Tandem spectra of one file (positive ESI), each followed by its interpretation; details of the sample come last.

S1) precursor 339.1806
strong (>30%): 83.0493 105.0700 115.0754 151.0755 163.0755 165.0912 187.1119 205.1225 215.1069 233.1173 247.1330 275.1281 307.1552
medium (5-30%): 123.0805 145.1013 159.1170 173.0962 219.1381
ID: C18H27O6+; most likely C18H26O6 as [M+H]+. No structure assigned. Retention time: 9.7 min.
Fragment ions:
83.0493 C5H7O+
105.0700 C8H9+
115.0754 C6H11O2+
123.0805 C8H11O+
145.1013 C11H13+ (loss of C7H14O6)
151.0755 C9H11O2+ (loss of C9H16O4)
159.1170 C12H15+ (loss of C6H12O6)
163.0755 C10H11O2+ (loss of C8H16O4)
165.0912 C10H13O2+ (loss of C8H14O4)
173.0962 C12H13O+ (loss of C6H14O5)
187.1119 C13H15O+ (loss of C5H12O5)
205.1225 C13H17O2+ (loss of C5H10O4)
219.1381 C14H19O2+ (loss of C4H8O4)
233.1173 C14H17O3+ (loss of C4H10O3)
247.1330 C15H19O3+ (loss of C3H8O3)
275.1281 C16H19O4+ (loss of C2H8O2)
307.1552 C17H23O5+ (loss of CH4O)

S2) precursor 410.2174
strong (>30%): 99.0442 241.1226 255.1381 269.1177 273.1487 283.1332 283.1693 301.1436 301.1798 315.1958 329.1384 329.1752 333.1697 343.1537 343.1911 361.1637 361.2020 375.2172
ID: C21H32NO7+; most likely C21H28O7 as [M+NH4]+. No structure assigned. Retention time: 9.8 min.
Fragment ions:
99.0442 C5H7O2+
273.1487 C17H21O3+ (loss of C4H11NO4)
283.1332 C18H19O3+ (loss of C3H13NO4)
283.1693 C19H23O2+ (loss of C2H9NO5)
301.1436 C18H21O4+ (loss of C3H11NO3)
301.1798 C19H25O3+ (loss of C2H7NO4)
315.1958 C20H27O3+ (loss of CH5NO4)
329.1384 C19H21O5+ (loss of C2H11NO2)
329.1752 C20H25O4+ (loss of CH7NO3)
333.1697 C19H25O5+ (loss of C2H7NO2)
343.1537 C20H23O5+ (loss of CH9NO2)

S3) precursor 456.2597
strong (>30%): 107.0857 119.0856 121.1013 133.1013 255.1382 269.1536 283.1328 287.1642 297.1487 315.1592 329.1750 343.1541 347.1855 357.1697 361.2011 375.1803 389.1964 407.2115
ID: C23H38NO8+; most likely C23H34O8 as [M+NH4]+. No structure assigned. Retention time: 9.8 min.
Fragment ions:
107.0857 C8H11+
119.0856 C9H11+
121.1013 C9H13+
133.1013 C10H13+
329.1750 C20H25O4+ (loss of C3H13NO4)
343.1541 C20H23O5+ (loss of C3H15NO3)
347.1855 C20H27O5+ (loss of C3H11NO3)
357.1697 C21H25O5+ (loss of C2H13NO3)
361.2011 C21H29O5+ (loss of C2H9NO3)
375.1803 C21H27O6+ (loss of C2H11NO2)
389.1964 C22H29O6+ (loss of CH9NO2)

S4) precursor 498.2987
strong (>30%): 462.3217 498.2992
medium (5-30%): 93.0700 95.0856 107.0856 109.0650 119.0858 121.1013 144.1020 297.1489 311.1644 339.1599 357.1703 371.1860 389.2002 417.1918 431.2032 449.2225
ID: Losses from the precursor: HCl to 462.3217. Fragments with one fitting formula: 144.1020 C7H14NO2+, 121.1013 C9H13+, 119.0858 C9H11+, 109.0650 C7H9O+, 107.0856 C8H11+, 95.0856 C7H11+, 93.0700 C7H9+. No formula scored well. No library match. Retention time: 9.8 min.

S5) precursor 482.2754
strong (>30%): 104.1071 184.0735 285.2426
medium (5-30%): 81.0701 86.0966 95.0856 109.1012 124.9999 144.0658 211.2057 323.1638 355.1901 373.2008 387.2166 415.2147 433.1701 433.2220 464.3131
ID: Ranked ion formulas (unconfirmed): C25H40NO8+ (score 0.79, explains 83%). Under C25H40NO8+: fragments: 433.2220 C24H33O7+, 387.2166 C23H31O5+, 373.2008 C22H29O5+, 355.1901 C22H27O4+, 285.2426 C17H33O3+, 211.2057 C14H27O+, 109.1012 C8H13+, 95.0856 C7H11+, 81.0701 C6H9+. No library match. Retention time: 9.8 min.

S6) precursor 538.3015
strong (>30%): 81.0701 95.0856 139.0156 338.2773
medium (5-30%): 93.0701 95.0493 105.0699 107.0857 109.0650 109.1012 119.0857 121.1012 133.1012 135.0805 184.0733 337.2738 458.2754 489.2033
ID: Fragments with one fitting formula: 135.0805 C9H11O+, 133.1012 C10H13+, 121.1012 C9H13+, 119.0857 C9H11+, 109.1012 C8H13+, 109.0650 C7H9O+, 107.0857 C8H11+, 105.0699 C8H9+, 95.0856 C7H11+, 95.0493 C6H7O+, 93.0701 C7H9+, 81.0701 C6H9+. No formula scored well. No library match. Retention time: 9.8 min.

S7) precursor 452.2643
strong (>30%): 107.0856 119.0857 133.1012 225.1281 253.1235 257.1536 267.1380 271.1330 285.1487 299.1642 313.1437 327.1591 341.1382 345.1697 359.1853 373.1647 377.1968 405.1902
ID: C24H38NO7+; most likely C24H34O7 as [M+NH4]+. No structure assigned. Retention time: 9.9 min.
Fragment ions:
107.0856 C8H11+
119.0857 C9H11+
133.1012 C10H13+
225.1281 C16H17O+
257.1536 C17H21O2+ (loss of C7H17NO5)
359.1853 C21H27O5+ (loss of C3H11NO2)
377.1968 C21H29O6+ (loss of C3H9NO)

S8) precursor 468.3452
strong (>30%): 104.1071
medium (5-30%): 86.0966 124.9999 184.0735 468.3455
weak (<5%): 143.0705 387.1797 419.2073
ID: Probably LPC O-15:0, C23H50NO6P, as [M+H]+. Retention time: 9.9 min.
Fragment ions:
86.0966 C5H12N+
104.1071 C5H14NO+
124.9999 C2H6O4P+
184.0735 C5H15NO4P+
468.3455 precursor

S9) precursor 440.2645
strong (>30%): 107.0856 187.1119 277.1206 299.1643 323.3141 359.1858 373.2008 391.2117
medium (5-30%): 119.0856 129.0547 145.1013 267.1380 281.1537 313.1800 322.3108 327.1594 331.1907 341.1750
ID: C23H38NO7+; most likely C23H34O7 as [M+NH4]+. No structure assigned. Retention time: 10.0 min.
Fragment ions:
107.0856 C8H11+
119.0856 C9H11+
129.0547 C6H9O3+
145.1013 C11H13+
187.1119 C13H15O+
313.1800 C20H25O3+ (loss of C3H13NO4)
327.1594 C20H23O4+ (loss of C3H15NO3)
331.1907 C20H27O4+ (loss of C3H11NO3)
341.1750 C21H25O4+ (loss of C2H13NO3)
359.1858 C21H27O5+ (loss of C2H11NO2)
373.2008 C22H29O5+ (loss of CH9NO2)
391.2117 C22H31O6+ (loss of CH7NO)

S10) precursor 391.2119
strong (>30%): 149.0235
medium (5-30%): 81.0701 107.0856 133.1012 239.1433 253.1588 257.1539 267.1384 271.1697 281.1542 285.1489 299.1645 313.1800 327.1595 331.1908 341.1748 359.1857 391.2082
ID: C22H31O6+; most likely C22H30O6 as [M+H]+. No structure assigned. Retention time: 10.0 min.
Fragment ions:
81.0701 C6H9+
107.0856 C8H11+
133.1012 C10H13+
149.0235 C8H5O3+
239.1433 C17H19O+ (loss of C5H12O5)
253.1588 C18H21O+ (loss of C4H10O5)
257.1539 C17H21O2+ (loss of C5H10O4)
271.1697 C18H23O2+ (loss of C4H8O4)
281.1542 C19H21O2+ (loss of C3H10O4)
285.1489 C18H21O3+ (loss of C4H10O3)
299.1645 C19H23O3+ (loss of C3H8O3)
313.1800 C20H25O3+ (loss of C2H6O3)
327.1595 C20H23O4+ (loss of C2H8O2)
331.1908 C20H27O4+ (loss of C2H4O2)
341.1748 C21H25O4+ (loss of CH6O2)
359.1857 C21H27O5+ (loss of CH4O)
391.2082 precursor

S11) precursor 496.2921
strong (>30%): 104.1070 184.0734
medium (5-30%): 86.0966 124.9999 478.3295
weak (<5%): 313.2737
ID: Fragments with one fitting formula: 104.1070 C5H14NO+, 86.0966 C5H12N+. Possible markers: 104.1070 (choline). Ranked ion formulas (unconfirmed): C26H42NO8+ (score 0.09, explains 82%). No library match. Retention time: 10.0 min.

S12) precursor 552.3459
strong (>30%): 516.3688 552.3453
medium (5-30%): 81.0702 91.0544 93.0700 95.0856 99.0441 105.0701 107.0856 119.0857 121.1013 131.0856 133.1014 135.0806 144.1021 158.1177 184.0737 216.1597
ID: Tentative composition C30H51NO6P+. This ion alone may not settle the call. Retention time: 10.1 min.

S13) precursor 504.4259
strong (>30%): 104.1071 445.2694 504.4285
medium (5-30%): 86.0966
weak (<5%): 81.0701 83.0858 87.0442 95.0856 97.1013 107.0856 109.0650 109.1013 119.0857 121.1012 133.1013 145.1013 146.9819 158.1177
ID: Fragments with one fitting formula: 158.1177 C8H16NO2+, 104.1071 C5H14NO+, 86.0966 C5H12N+. Possible markers: 104.1071 (choline), 86.0966 (leucine or isoleucine immonium). No formula scored well. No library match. Retention time: 10.1 min.

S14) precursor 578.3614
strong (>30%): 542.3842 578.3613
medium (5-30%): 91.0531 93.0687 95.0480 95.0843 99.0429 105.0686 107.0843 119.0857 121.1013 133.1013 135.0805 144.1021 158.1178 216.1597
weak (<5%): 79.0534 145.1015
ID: Losses from the precursor: HCl to 542.3842. Fragments with one fitting formula: 158.1178 C8H16NO2+, 145.1015 C11H13+, 144.1021 C7H14NO2+, 135.0805 C9H11O+, 133.1013 C10H13+, 121.1013 C9H13+, 119.0857 C9H11+. No formula scored well. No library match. Retention time: 10.2 min.

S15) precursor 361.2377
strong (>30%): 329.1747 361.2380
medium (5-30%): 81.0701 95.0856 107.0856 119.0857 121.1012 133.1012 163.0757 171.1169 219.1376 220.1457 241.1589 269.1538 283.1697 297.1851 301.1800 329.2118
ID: The ion is C22H33O4+. Retention time: 10.3 min.
Fragment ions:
81.0701 C6H9+
95.0856 C7H11+
107.0856 C8H11+
119.0857 C9H11+
121.1012 C9H13+
133.1012 C10H13+
163.0757 C10H11O2+ (loss of C12H22O2)
171.1169 C13H15+ (loss of C9H18O4)
219.1376 C14H19O2+ (loss of C8H14O2)
220.1457 C14H20O2+•
241.1589 C17H21O+ (loss of C5H12O3)
283.1697 C19H23O2+ (loss of C3H10O2)
297.1851 C20H25O2+ (loss of C2H8O2)
301.1800 C19H25O3+ (loss of C3H8O)
329.2118 C21H29O3+ (loss of CH4O)
361.2380 precursor

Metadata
Source given for the study: Ocean Environmental Samples
Acquired on: Q Exactive
Method: Q Exactive
Title: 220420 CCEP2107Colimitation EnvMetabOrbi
Keywords: Ocean
